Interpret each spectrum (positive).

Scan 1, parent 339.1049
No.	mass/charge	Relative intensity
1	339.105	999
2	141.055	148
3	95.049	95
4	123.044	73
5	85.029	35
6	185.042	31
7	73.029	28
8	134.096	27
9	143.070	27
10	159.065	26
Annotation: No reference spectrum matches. Formula candidates: C14H20NaO8+ 0.26. By mass alone: 134.096 C9H12N+, 85.029 C4H5O2+, 73.029 C3H5O2+. Elutes at 32 s.

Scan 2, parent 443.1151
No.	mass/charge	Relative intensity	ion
1	443.115	999	C17H24NaO12+ (precursor)
2	317.084	162	C11H18NaO9+
3	149.021	69	C6H6NaO3+
4	213.076	50	C10H13O5+
5	122.071	46
6	85.029	45	C4H5O2+
7	281.063	40	C11H14NaO7+
8	227.091	39	C11H15O5+
9	237.073	33	C10H14NaO5+
10	281.106	29
Annotation: [M+Na]+ of C17H24O12; probably Cc1occc(=O)c1OC1OC(COC2OCC(O)(CO)C2O)C(O)C(O)C1O or a near isomer. Elutes at 32 s.
Structure candidates for C17H24O12 [M+Na]+, most likely first: 0.29 Cc1occc(=O)c1OC1OC(COC2OCC(O)(CO)C2O)C(O)C(O)C1O; 0.12 Cc1occc(=O)c1OC1OC(COC2OCC(O)C(O)C2O)C(O)C(O)C1O; 0.05 Cc1oc(=O)ccc1OC1OC(COC2OCC(O)(CO)C2O)C(O)C(O)C1O; 0.03 Cc1c(OC2OC(CO)C(O)C(O)C2OC2OCC(O)(CO)C2O)occc1=O; 0.51 not listed

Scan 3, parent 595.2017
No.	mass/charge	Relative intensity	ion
1	595.200	999	C26H36NaO14+ (precursor)
2	433.147	368	C20H26NaO9+
3	175.036	180	C8H8NaO3+
4	434.150	66
5	355.099	53	C14H20NaO9+
6	338.778	33
7	69.034	33	C4H5O+
8	159.156	32
9	393.203	31	C23H30NaO4+
10	393.744	30
Annotation: Ion formula probably C26H36NaO14+. This scan alone may not settle the call. Elutes at 33 s.

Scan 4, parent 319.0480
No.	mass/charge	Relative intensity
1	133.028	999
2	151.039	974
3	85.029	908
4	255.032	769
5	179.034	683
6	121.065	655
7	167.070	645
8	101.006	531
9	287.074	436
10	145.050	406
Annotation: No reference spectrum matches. Formula: undetermined. Losses from the precursor: CH2O2 + H2O to 255.032. By mass alone: 85.029 C4H5O2+. Elutes at 34 s.

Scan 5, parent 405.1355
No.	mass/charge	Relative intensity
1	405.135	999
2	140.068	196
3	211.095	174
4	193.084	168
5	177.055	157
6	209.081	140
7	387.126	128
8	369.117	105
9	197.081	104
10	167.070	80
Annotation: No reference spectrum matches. Formula: undetermined. Losses from the precursor: H2O to 387.126, 2 H2O to 369.117. Elutes at 35 s.

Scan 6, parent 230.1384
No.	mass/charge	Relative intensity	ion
1	127.039	999	C6H7O3+
2	169.049	856
3	167.070	668	C9H11O3+ loss of C2H9NO
4	195.065	605
5	213.076	584
6	153.054	574	C8H9O3+ loss of C3H11NO
7	187.060	486
8	151.039	435
9	121.065	391
10	109.028	369	C6H5O2+
Annotation: C11H20NO4+; most likely C11H16O4 as [M+NH4]+. No structure assigned. Elutes at 37 s.

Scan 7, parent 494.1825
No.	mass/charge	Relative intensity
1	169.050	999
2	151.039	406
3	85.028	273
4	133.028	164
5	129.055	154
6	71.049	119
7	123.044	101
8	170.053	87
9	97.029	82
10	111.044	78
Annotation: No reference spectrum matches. Formula candidates: C27H28NO8+ 0.09. By mass alone: 123.044 C7H7O2+, 85.028 C4H5O2+, 71.049 C4H7O+. Elutes at 38 s.

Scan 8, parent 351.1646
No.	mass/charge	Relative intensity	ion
1	111.080	999	C7H11O+
2	171.101	925	C9H15O3+
3	171.065	440	C8H11O4+
4	153.091	405	C9H13O2+
5	139.039	254	C7H7O3+
6	107.085	154	C8H11+
7	172.105	92
8	127.075	88	C7H11O2+
9	112.084	83
10	141.091	80	C8H13O2+
Annotation: C15H27O9+; most likely C15H26O9 as [M+H]+. No structure assigned. Elutes at 38 s.

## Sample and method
Organism: Mus musculus
Acquired on: Q Exactive
Study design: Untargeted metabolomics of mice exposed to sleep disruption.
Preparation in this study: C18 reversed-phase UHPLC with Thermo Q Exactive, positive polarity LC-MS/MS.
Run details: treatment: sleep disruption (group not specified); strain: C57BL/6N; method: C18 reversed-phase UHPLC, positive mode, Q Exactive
Title: ONR MouseStudy
